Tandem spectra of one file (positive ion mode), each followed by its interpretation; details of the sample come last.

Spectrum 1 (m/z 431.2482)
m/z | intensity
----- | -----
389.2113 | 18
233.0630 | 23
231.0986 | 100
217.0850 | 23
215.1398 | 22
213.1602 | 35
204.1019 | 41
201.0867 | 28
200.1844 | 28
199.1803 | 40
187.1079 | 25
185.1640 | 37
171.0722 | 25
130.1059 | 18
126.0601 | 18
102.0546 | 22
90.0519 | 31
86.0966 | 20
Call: Low-mass fragments fit 102.0546 C4H8NO2+, 86.0966 C5H12N+. Retention time: 168 s.

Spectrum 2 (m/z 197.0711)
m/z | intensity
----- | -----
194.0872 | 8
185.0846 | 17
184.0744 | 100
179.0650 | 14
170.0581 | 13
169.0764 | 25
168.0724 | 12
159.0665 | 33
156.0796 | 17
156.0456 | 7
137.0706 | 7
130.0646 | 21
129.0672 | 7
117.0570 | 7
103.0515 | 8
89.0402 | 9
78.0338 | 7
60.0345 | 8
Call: Mass differences fit CO to 169.0764. Low-mass fragments fit 78.0338 C5H4N+. Retention time: 233 s.

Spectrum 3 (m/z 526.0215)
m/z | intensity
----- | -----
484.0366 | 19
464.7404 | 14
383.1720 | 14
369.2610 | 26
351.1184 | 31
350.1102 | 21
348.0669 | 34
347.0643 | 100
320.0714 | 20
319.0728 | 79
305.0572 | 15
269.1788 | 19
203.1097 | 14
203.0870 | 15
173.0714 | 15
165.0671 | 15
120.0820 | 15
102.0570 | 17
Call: Candidate ion formulas, none certain: C19H26BrKN3O3S2+ 0.33. Low-mass fragments fit 120.0820 C8H10N+. Retention time: 252 s.

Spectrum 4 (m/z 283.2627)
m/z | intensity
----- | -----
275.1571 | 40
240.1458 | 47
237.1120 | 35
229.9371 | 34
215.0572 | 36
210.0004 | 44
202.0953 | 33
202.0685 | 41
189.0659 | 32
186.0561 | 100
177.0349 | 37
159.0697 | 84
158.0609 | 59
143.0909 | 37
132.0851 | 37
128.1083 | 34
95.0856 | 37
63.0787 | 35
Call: Low-mass fragments fit 95.0856 C7H11+. Retention time: 256 s.

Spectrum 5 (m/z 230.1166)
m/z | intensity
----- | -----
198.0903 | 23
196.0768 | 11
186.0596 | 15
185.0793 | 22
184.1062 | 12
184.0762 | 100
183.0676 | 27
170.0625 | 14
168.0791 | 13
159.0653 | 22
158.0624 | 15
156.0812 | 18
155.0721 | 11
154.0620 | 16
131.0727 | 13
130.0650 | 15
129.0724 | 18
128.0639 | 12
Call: Candidate ion formulas, none certain: C14H16NO2+ 0.60. Top candidate: [M+H]+ of C14H15NO2. Under C14H16NO2+: main product ions: 198.0903 C13H12NO+, 196.0768 C13H10NO+, 184.0762 C12H10NO+, 156.0812 C11H10N+, 130.0650 C9H8N+. Mass differences fit CH4O to 198.0903. Retention time: 270 s.

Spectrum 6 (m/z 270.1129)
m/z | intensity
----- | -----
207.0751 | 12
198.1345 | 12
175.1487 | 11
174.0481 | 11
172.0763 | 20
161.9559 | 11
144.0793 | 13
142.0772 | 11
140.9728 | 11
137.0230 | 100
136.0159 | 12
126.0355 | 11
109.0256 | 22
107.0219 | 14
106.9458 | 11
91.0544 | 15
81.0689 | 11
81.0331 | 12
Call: Ion formula probably C16H16NO3+. (p = 0.75). Retention time: 277 s.
Peaks:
  81.0331 = C5H5O+ loss of C11H11NO2
  81.0689 = C6H9+ loss of C10H7NO3
  91.0544 = C7H7+ loss of C9H9NO3
  137.0230 = C7H5O3+ loss of C9H11N
  172.0763 = C11H10NO+ loss of C5H6O2

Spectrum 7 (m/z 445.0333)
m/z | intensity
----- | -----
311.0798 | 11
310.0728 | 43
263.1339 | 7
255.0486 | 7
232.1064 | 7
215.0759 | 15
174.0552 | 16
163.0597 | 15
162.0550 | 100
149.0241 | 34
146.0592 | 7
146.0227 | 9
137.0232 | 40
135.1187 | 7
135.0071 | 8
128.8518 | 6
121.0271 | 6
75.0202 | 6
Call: Candidate ion formulas, none certain: C14H18N2NaO9S2+ 0.10. Retention time: 324 s.

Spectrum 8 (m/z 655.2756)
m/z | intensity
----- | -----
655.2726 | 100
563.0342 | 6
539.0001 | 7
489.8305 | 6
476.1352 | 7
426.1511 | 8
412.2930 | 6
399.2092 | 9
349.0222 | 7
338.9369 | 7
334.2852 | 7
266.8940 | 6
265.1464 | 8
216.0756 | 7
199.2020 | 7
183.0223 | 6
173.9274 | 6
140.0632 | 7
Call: Ion formula probably C36H39N4O8+. Retention time: 328 s.

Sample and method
Species named by the depositors: Homo sapiens
Instrument: maXis
Preparation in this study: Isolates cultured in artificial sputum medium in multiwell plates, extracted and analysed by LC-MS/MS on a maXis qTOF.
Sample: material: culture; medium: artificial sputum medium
Study: CF Strains ASM Media
Tags: Cystic Fibrosis, isolates, pathogen
Repository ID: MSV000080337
